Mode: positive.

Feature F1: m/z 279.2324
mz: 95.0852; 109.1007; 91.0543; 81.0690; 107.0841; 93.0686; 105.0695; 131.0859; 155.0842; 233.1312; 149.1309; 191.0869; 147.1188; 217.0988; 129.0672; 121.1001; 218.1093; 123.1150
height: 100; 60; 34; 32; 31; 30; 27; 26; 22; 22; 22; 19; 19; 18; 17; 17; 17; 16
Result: The ion is C18H31O2+. RT 396 s.

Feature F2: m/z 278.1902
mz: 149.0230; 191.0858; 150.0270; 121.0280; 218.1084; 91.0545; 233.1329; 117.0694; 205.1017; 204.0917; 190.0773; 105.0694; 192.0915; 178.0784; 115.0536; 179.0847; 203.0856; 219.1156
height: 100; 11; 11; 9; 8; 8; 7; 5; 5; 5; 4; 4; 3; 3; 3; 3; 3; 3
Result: The ion is C20H24N+. Some main peaks are unassigned, so the spectrum may be mixed. RT 418 s.

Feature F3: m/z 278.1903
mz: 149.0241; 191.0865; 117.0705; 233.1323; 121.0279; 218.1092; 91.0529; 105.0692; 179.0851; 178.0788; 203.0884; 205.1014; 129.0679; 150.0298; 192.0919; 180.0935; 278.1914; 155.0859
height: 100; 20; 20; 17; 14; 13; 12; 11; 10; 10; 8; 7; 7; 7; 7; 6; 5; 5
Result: The ion is C20H24N+. A better scan would help confirm this. Some main peaks are unassigned, so the spectrum may be mixed. RT 425 s.

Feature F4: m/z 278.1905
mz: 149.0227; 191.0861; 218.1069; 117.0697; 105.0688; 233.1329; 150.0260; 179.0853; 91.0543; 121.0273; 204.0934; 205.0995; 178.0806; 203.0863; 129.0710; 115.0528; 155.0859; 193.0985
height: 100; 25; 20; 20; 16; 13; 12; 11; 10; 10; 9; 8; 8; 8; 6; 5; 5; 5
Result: The ion is C20H24N+. A better scan would help confirm this. RT 427 s.

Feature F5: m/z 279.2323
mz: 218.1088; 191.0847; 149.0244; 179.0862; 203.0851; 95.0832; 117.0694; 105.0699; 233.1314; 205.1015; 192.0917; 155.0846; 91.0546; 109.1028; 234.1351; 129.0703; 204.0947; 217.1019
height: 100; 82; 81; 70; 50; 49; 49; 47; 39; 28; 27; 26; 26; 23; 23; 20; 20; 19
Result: Best ion formula, uncertain: C18H31O2+. Some main peaks are unassigned, so the spectrum may be mixed. RT 462 s.

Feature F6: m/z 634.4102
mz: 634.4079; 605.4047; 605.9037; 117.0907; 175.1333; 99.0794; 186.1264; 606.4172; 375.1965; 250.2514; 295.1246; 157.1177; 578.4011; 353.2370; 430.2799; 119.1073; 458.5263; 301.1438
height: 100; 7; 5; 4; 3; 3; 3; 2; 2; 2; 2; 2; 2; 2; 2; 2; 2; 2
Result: Precursor loses CO to 606.4172. Small ions: 119.1073 C6H15O2+. No formula scored well. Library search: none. RT 476 s.

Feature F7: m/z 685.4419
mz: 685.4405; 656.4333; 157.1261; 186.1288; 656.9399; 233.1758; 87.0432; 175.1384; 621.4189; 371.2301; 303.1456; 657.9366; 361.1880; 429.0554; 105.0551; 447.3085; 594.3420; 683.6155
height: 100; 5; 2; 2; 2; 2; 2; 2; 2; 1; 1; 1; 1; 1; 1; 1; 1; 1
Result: Small ions: 105.0551 C4H9O3+, 87.0432 C4H7O2+. No formula scored well. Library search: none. RT 487 s.

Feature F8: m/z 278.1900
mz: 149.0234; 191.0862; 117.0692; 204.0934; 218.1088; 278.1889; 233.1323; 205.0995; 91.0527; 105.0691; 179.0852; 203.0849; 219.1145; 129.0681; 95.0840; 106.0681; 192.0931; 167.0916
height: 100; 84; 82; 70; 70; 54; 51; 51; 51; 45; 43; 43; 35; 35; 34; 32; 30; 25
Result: The ion is C20H24N+. Some main peaks are unassigned, so the spectrum may be mixed. RT 490 s.

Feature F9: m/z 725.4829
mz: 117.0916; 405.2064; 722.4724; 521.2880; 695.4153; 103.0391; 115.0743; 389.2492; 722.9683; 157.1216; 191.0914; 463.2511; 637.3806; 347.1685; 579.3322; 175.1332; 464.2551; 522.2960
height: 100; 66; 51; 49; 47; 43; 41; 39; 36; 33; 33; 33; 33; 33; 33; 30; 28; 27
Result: Small ions: 117.0916 C6H13O2+, 103.0391 C4H7O3+. No formula scored well. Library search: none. RT 498 s.

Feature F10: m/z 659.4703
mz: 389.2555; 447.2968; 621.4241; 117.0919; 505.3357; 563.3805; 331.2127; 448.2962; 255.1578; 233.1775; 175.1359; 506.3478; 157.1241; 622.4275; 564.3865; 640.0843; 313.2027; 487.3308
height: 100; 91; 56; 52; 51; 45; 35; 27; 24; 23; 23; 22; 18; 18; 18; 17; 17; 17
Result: No formula scored well. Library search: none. RT 525 s.

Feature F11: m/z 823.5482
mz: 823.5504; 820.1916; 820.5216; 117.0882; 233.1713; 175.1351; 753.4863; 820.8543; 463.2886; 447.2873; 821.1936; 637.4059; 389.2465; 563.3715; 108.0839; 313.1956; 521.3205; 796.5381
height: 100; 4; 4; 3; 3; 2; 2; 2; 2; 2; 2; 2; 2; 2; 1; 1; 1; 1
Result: Precursor loses HCN to 796.5381. No formula scored well. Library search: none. RT 548 s.

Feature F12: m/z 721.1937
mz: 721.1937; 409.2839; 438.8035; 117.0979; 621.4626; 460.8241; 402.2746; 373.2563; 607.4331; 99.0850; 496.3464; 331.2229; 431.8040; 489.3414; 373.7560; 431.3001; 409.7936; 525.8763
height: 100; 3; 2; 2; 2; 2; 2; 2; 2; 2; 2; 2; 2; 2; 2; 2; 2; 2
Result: Best ion formula, uncertain: C31H38NaO18+. RT 666 s.

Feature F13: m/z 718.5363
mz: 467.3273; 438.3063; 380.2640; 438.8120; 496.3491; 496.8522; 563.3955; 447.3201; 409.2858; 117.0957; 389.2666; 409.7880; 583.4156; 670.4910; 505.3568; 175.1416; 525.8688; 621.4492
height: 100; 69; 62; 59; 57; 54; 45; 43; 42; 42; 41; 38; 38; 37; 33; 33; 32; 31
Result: Best ion formula, uncertain: C39H77NO8P+. A better scan would help confirm this. RT 691 s.

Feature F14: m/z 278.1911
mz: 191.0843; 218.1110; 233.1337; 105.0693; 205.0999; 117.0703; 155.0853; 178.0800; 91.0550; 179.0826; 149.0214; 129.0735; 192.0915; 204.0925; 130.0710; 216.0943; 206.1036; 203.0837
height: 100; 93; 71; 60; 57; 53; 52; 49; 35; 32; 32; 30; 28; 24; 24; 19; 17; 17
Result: Best ion formula, uncertain: C20H24N+. A better scan would help confirm this. RT 790 s.

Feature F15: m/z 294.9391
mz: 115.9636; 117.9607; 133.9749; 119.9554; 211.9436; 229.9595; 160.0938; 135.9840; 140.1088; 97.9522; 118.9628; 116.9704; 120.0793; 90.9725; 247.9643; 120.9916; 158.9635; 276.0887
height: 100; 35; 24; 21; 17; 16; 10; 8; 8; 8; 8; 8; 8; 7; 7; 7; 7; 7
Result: Reads as inorganic or metal-containing ion. RT 790 s.

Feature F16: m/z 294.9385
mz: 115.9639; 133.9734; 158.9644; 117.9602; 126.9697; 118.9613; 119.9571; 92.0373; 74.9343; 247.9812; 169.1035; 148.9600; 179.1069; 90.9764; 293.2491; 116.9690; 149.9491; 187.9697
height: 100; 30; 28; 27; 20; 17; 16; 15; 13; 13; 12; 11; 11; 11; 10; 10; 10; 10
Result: Reads as inorganic or metal-containing ion. RT 793 s.

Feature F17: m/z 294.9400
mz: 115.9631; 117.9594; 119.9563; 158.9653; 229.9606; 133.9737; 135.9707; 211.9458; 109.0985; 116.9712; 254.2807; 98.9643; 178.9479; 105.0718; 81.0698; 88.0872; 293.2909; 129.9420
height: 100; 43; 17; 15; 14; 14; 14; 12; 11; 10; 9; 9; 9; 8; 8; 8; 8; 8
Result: Reads as inorganic or metal-containing ion. RT 801 s.

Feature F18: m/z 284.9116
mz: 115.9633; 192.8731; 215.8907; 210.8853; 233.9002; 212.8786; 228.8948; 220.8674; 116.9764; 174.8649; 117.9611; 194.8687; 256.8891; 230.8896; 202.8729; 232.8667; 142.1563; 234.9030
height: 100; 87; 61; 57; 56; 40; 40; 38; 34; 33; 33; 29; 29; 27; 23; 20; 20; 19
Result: Reads as inorganic or metal-containing ion. RT 813 s.

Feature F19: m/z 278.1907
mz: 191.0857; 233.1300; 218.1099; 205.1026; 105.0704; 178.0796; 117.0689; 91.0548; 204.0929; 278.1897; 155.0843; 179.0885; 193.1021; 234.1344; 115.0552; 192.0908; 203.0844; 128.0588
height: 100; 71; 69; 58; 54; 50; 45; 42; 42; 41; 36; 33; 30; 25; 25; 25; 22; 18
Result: The ion is C20H24N+. A better scan would help confirm this. RT 822 s.

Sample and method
Organism or sample type: Mus musculus
Mass spectrometer: maXis
Time: day of treatment: d1
Material: feces
Treatment stage: Treatment
Method: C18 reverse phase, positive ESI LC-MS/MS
Treatment: drinking water only (control)
Accession: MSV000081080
